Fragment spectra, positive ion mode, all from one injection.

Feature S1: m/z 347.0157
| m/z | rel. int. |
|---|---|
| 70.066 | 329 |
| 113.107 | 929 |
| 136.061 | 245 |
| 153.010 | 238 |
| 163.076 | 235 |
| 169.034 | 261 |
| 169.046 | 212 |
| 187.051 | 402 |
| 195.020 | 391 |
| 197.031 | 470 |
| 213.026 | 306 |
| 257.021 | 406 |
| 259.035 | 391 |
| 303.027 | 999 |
Losses from the precursor: CO2 to 303.027. By mass alone: 113.107 C6H13N2+. Retention time: 1559 s.

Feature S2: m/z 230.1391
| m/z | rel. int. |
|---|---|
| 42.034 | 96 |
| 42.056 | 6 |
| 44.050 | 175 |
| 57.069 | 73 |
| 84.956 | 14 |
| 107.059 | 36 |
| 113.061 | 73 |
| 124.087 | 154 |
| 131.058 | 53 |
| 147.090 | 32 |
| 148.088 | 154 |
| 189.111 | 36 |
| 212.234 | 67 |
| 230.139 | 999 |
Tentative composition C12H16N5+. This spectrum alone may not be enough to confirm it. Estimated probability 0.84. Retention time: 1560 s.
Peaks: 230.139 C12H16N5+ (precursor) | 124.087 C6H10N3+ | 57.069 C4H9+ | 44.050 C2H6N+ | 42.034 C2H4N+

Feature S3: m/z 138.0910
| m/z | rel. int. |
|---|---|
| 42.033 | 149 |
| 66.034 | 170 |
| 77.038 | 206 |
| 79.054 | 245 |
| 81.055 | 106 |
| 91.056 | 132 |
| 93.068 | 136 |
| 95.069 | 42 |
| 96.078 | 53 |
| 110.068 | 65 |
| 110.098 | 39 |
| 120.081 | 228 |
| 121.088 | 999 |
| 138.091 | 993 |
C8H12NO+; most likely C8H11NO as [M+H]+. No structure assigned. Estimated probability 0.71. Retention time: 1562 s.
Peaks: 138.091 C8H12NO+ (precursor) | 121.088 C8H11N+• | 120.081 C8H10N+ (loss of H2O) | 79.054 C6H7+ (loss of C2H5NO) | 77.038 C6H5+ (loss of C2H7NO) | 66.034 C4H4N+ (loss of C4H8O) | 42.033 C2H4N+ (loss of C6H8O)
Ranked candidates: 2,4,6-Trimethylpyridine 1-oxide, Cc1cc(C)[n+]([O-])c(C)c1 as [M+H]+: 0.25 | 1-hydroxy-2,4,5-trimethylpyridin-1-ium, Cc1cc(C)[n+](O)cc1C as [M]+: 0.13 | 1-hydroxy-2,3,6-trimethylpyridin-1-ium, Cc1ccc(C)[n+](O)c1C as [M]+: 0.09 | 1-hydroxy-2,3,4-trimethylpyridin-1-ium, Cc1cc[n+](O)c(C)c1C as [M]+: 0.07 | 2,3,5-trimethyl-1-oxidopyridin-1-ium, Cc1cc(C)c(C)[n+]([O-])c1 as [M+H]+: 0.04 | something else: 0.42

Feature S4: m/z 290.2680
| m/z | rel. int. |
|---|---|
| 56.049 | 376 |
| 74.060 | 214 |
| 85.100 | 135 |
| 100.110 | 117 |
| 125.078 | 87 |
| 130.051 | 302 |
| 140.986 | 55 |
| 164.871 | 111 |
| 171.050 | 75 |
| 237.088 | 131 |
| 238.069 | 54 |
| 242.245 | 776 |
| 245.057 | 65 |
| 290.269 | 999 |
Composition C16H36NO3+; not identified further. A better scan would help confirm this. Retention time: 1572 s.

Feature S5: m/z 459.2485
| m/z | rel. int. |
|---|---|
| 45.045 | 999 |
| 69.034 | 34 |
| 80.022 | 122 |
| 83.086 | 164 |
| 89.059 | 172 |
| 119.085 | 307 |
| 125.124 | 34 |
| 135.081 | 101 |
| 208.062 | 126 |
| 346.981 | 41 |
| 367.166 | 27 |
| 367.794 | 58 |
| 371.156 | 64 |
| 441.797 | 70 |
By mass alone: 135.081 C9H11O+, 119.085 C9H11+, 89.059 C4H9O2+. Formula candidates: C25H35N2O6+ (64% of fragment height). Retention time: 1573 s.

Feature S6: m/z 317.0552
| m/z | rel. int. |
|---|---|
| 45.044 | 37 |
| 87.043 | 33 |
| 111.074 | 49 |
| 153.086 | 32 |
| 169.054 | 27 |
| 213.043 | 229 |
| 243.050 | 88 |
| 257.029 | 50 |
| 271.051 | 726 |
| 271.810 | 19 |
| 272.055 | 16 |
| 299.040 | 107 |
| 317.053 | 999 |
Losses from the precursor: CH2O2 to 271.051. Formula candidates: C13H14N2NaO4S+ (62% of fragment height). Retention time: 1589 s.

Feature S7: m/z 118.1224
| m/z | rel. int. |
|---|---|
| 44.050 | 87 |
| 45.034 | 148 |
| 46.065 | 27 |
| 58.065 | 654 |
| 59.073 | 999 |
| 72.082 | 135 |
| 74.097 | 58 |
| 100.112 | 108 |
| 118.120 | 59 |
Likely N,N-Diethylethanolamine, CCN(CC)CCO (C6H15NO, [M+H]+). Estimated probability 0.80. Retention time: 1592 s.
Peaks: 100.112 C6H14N+ (loss of H2O) | 74.097 C4H12N+ (loss of C2H4O) | 72.082 C4H10N+ (loss of C2H6O) | 58.065 C3H8N+ (loss of C3H8O) | 45.034 C2H5O+ (loss of C4H11N) | 44.050 C2H6N+ (loss of C4H10O)
Ranked candidates for C6H15NO [M+H]+: N,N-Diethylethanolamine, CCN(CC)CCO: 0.80 | something else: 0.20

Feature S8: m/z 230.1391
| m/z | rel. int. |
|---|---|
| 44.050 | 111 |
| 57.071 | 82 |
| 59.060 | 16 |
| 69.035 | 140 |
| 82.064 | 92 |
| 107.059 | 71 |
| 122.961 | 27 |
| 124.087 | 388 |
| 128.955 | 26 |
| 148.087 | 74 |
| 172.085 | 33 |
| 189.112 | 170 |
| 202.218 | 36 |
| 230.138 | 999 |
Composition C12H16N5+; not identified further. Likely class: Diazines. A better scan would help confirm this. Estimated probability 0.92. Retention time: 1594 s.
Peaks: 230.138 C12H16N5+ (precursor) | 148.087 C8H10N3+ (loss of C4H6N2) | 124.087 C6H10N3+ | 82.064 C5H8N+ | 59.060 C2H7N2+ | 44.050 C2H6N+

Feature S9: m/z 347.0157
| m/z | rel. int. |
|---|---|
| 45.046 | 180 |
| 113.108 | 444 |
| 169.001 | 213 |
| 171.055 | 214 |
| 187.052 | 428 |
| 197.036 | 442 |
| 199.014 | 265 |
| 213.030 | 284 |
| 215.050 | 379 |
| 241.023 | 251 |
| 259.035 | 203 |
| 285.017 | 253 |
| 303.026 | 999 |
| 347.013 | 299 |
Losses from the precursor: CO2 to 303.026. By mass alone: 113.108 C6H13N2+. Retention time: 1595 s.

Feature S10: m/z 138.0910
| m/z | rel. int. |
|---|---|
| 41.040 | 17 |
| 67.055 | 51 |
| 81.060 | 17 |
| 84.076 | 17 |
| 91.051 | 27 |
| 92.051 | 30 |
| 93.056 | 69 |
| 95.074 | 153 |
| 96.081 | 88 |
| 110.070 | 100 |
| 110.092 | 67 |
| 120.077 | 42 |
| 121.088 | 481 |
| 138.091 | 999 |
Composition C8H12NO+; not identified further. A better scan would help confirm this. Estimated probability 0.98. Retention time: 1598 s.
Peaks: 138.091 C8H12NO+ (precursor) | 121.088 C8H11N+• | 96.081 C6H10N+ (loss of C2H2O) | 93.056 C6H7N+• | 67.055 C5H7+ (loss of C3H5NO)
Ranked candidates: 1-hydroxy-2,3,4-trimethylpyridin-1-ium, Cc1cc[n+](O)c(C)c1C as [M]+: 0.13 | 1-hydroxy-2,3,6-trimethylpyridin-1-ium, Cc1ccc(C)[n+](O)c1C as [M]+: 0.10 | 1-hydroxy-2,4,6-trimethylpyridin-1-ium, Cc1cc(C)[n+](O)c(C)c1 as [M]+: 0.09 | 1-hydroxy-3,4,5-trimethylpyridin-1-ium, Cc1c[n+](O)cc(C)c1C as [M]+: 0.08 | 2,4,5-trimethyl-1-oxidopyridin-1-ium, Cc1cc(C)[n+]([O-])cc1C as [M+H]+: 0.03 | something else: 0.57

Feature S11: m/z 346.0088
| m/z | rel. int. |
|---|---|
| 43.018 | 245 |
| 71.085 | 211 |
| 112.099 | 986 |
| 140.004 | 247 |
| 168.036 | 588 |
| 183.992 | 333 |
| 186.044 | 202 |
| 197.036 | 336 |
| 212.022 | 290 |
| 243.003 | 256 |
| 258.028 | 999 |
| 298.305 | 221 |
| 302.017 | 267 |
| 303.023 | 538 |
By mass alone: 71.085 C5H11+, 43.018 C2H3O+. Retention time: 1600 s.

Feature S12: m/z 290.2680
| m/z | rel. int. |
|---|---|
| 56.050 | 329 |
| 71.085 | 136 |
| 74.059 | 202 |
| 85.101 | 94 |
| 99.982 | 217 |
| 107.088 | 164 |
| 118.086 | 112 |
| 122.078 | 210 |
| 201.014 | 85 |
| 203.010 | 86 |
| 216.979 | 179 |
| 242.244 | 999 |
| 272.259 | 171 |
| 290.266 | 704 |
Losses from the precursor: H2O to 272.259. By mass alone: 118.086 C5H12NO2+, 85.101 C6H13+, 74.059 C3H8NO+, 71.085 C5H11+, 56.050 C3H6N+. Retention time: 1604 s.

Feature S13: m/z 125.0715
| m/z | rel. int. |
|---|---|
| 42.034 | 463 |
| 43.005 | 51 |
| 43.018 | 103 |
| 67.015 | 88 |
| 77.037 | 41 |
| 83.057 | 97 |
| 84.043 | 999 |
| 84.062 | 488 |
Tentative composition C6H9N2O+. Estimated probability 0.77. Retention time: 1612 s.
Peaks: 84.043 C4H6NO+ (loss of C2H3N) | 43.018 C2H3O+ (loss of C4H6N2) | 42.034 C2H4N+ (loss of C4H5NO)

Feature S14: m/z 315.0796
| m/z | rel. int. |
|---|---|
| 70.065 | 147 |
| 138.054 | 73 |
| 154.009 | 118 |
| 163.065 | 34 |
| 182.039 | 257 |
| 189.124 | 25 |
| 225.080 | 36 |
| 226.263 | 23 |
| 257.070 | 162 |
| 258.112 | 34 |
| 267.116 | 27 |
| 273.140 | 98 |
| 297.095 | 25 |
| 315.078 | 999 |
Composition C10H16N2NaO8+; not identified further. Retention time: 1619 s.

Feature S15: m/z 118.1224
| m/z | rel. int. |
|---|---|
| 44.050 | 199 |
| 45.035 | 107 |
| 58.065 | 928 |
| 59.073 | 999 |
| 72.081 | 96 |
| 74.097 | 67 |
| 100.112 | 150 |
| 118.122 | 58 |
Likely N,N-Diethylethanolamine, CCN(CC)CCO (C6H15NO, [M+H]+). Estimated probability 0.80. Retention time: 1627 s.
Peaks: 118.122 C6H16NO+ (precursor) | 100.112 C6H14N+ (loss of H2O) | 74.097 C4H12N+ (loss of C2H4O) | 72.081 C4H10N+ (loss of C2H6O) | 58.065 C3H8N+ (loss of C3H8O) | 44.050 C2H6N+ (loss of C4H10O)
Ranked candidates for C6H15NO [M+H]+: N,N-Diethylethanolamine, CCN(CC)CCO: 0.80 | something else: 0.20

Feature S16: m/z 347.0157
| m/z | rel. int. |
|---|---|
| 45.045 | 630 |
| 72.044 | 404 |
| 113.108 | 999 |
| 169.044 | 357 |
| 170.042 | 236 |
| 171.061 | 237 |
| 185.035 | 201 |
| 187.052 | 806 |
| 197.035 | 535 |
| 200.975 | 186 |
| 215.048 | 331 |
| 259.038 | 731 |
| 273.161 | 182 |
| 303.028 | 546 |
Losses from the precursor: CO2 to 303.028. By mass alone: 113.108 C6H13N2+, 72.044 C3H6NO+. Formula candidates: C9H14N2NaO7P2+ (84% of fragment height). Retention time: 1628 s.

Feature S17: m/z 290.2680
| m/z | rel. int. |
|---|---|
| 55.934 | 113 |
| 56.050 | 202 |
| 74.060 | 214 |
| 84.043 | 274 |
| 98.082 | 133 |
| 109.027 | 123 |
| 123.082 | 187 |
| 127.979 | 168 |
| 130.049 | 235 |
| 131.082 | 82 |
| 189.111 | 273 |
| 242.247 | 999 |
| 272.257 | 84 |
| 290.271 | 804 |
Formula candidates: C16H36NO3+ (42% of fragment height). The first would be C16H35NO3 as [M+H]+. Under C16H36NO3+: main product ions: 272.257 C16H34NO2+, 242.247 C15H32NO+, 74.060 C3H8NO+, 56.050 C3H6N+. Retention time: 1637 s.

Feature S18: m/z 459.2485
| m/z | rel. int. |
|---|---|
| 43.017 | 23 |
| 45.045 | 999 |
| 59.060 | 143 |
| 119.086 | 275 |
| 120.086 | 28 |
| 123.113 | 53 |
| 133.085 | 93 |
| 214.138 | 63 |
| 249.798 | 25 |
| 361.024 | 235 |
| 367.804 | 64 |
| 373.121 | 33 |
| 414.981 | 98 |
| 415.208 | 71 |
By mass alone: 119.086 C9H11+, 59.060 C2H7N2+. Formula candidates: C25H35N2O6+ (47% of fragment height). Retention time: 1638 s.

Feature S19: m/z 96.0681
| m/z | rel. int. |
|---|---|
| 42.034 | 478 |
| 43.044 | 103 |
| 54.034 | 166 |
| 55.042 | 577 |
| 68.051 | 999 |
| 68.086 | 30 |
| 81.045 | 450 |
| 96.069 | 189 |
By mass alone: 81.045 C4H5N2+, 54.034 C3H4N+, 42.034 C2H4N+. Retention time: 1642 s.

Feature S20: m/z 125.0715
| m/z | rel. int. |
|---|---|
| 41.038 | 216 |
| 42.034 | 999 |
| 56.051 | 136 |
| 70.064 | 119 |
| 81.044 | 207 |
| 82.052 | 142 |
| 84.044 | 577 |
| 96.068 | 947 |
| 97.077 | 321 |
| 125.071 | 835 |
Tentative composition C6H9N2O+. A better scan would help confirm this. Estimated probability 0.84. Retention time: 1647 s.
Peaks: 125.071 C6H9N2O+ (precursor) | 84.044 C4H6NO+ (loss of C2H3N) | 81.044 C4H5N2+ (loss of C2H4O) | 42.034 C2H4N+ (loss of C4H5NO) | 41.038 C3H5+ (loss of C3H4N2O)

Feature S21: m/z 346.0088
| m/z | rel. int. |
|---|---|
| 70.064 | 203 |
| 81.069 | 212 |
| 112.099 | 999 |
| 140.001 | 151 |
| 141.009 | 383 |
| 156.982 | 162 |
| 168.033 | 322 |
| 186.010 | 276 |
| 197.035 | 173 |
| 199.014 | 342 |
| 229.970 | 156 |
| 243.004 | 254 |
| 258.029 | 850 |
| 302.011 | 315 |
By mass alone: 81.069 C6H9+, 70.064 C4H8N+. Retention time: 1652 s.

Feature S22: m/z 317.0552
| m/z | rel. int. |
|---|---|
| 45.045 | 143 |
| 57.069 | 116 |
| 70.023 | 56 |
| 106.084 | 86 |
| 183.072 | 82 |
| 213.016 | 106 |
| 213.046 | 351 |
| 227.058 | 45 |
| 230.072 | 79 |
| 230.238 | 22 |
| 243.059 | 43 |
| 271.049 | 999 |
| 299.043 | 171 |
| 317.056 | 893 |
Losses from the precursor: CH2O2 to 271.049. By mass alone: 57.069 C4H9+. Formula candidates: C10H13N4O6S+ (78% of fragment height); C13H14N2NaO4S+ (70% of fragment height). Retention time: 1653 s.

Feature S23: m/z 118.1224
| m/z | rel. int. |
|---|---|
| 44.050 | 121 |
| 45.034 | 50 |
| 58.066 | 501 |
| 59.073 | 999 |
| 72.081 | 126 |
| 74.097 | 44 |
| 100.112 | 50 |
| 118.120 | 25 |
Likely N,N-Diethylethanolamine, CCN(CC)CCO (C6H15NO, [M+H]+). Estimated probability 0.80. Retention time: 1659 s.
Peaks: 100.112 C6H14N+ (loss of H2O) | 74.097 C4H12N+ (loss of C2H4O) | 72.081 C4H10N+ (loss of C2H6O) | 58.066 C3H8N+ (loss of C3H8O) | 45.034 C2H5O+ (loss of C4H11N) | 44.050 C2H6N+ (loss of C4H10O)
Ranked candidates for C6H15NO [M+H]+: N,N-Diethylethanolamine, CCN(CC)CCO: 0.80 | something else: 0.20

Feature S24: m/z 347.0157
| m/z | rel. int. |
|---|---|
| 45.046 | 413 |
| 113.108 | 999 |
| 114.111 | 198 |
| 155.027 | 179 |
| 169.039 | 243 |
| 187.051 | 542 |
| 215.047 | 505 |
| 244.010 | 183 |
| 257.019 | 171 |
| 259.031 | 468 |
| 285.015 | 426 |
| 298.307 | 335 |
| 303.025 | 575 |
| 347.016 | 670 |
Losses from the precursor: CO2 to 303.025. By mass alone: 113.108 C6H13N2+. Retention time: 1662 s.

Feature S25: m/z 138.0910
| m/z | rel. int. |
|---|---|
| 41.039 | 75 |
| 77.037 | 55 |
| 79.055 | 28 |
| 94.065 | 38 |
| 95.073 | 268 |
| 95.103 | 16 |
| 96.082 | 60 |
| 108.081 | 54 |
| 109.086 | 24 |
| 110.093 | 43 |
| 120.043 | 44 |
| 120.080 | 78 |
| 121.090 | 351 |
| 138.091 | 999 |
C8H12NO+; most likely C8H11NO as [M+H]+. No structure assigned. Estimated probability 0.73. Retention time: 1667 s.
Peaks: 138.091 C8H12NO+ (precursor) | 120.080 C8H10N+ (loss of H2O) | 108.081 C7H10N+ (loss of CH2O) | 96.082 C6H10N+ (loss of C2H2O) | 94.065 C6H8N+ (loss of C2H4O) | 79.055 C6H7+ (loss of C2H5NO) | 77.037 C6H5+ (loss of C2H7NO) | 41.039 C3H5+ (loss of C5H7NO)
Ranked candidates: 2,4,6-Trimethylpyridine 1-oxide, Cc1cc(C)[n+]([O-])c(C)c1 as [M+H]+: 0.25 | 1-hydroxy-2,4,5-trimethylpyridin-1-ium, Cc1cc(C)[n+](O)cc1C as [M]+: 0.13 | 1-hydroxy-2,3,6-trimethylpyridin-1-ium, Cc1ccc(C)[n+](O)c1C as [M]+: 0.09 | 1-hydroxy-2,3,4-trimethylpyridin-1-ium, Cc1cc[n+](O)c(C)c1C as [M]+: 0.07 | 2,3,5-trimethyl-1-oxidopyridin-1-ium, Cc1cc(C)c(C)[n+]([O-])c1 as [M+H]+: 0.04 | something else: 0.42

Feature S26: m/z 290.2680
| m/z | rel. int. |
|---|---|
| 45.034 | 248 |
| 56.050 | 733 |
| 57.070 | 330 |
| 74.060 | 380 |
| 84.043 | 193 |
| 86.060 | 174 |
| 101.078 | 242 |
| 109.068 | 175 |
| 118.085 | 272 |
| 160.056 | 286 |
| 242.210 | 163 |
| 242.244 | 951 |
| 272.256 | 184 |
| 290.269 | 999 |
Tentative composition C16H36NO3+. Estimated probability 0.84. Retention time: 1671 s.
Peaks: 290.269 C16H36NO3+ (precursor) | 272.256 C16H34NO2+ (loss of H2O) | 242.210 C14H28NO2+ (loss of C2H8O) | 86.060 C4H8NO+ | 84.043 C4H6NO+ | 74.060 C3H8NO+ | 57.070 C4H9+ | 56.050 C3H6N+ | 45.034 C2H5O+

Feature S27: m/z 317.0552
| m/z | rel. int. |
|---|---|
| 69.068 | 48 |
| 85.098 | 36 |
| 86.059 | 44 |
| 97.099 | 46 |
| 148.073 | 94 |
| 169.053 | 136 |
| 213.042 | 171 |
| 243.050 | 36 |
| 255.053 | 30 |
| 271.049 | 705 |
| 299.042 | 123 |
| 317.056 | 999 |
Losses from the precursor: CH2O2 to 271.049. By mass alone: 86.059 C4H8NO+. Formula candidates: C10H13N4O6S+ (78% of fragment height). Retention time: 1686 s.

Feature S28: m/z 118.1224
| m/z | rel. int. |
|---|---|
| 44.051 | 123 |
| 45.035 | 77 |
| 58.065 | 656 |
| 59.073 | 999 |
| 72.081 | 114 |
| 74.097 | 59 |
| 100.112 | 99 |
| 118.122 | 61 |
Likely N,N-Diethylethanolamine, CCN(CC)CCO (C6H15NO, [M+H]+). Estimated probability 0.80. Retention time: 1690 s.
Peaks: 118.122 C6H16NO+ (precursor) | 100.112 C6H14N+ (loss of H2O) | 74.097 C4H12N+ (loss of C2H4O) | 72.081 C4H10N+ (loss of C2H6O) | 58.065 C3H8N+ (loss of C3H8O)
Ranked candidates for C6H15NO [M+H]+: N,N-Diethylethanolamine, CCN(CC)CCO: 0.80 | something else: 0.20

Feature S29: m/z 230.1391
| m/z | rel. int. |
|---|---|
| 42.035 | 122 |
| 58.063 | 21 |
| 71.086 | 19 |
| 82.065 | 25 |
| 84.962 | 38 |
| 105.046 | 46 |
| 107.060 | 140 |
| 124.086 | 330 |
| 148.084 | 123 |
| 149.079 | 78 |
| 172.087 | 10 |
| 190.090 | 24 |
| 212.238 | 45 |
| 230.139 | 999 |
Tentative composition C12H16N5+. This spectrum alone may not be enough to confirm it. Estimated probability 0.79. Retention time: 1692 s.
Peaks: 230.139 C12H16N5+ (precursor) | 124.086 C6H10N3+ | 107.060 C6H7N2+ | 82.065 C5H8N+ | 71.086 C5H11+

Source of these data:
Organism or sample type: Homo sapiens
MS platform: 6545 Q-TOF LC/MS
Title: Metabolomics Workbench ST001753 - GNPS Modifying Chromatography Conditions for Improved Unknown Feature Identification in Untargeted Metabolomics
Keywords: GNPS
Repository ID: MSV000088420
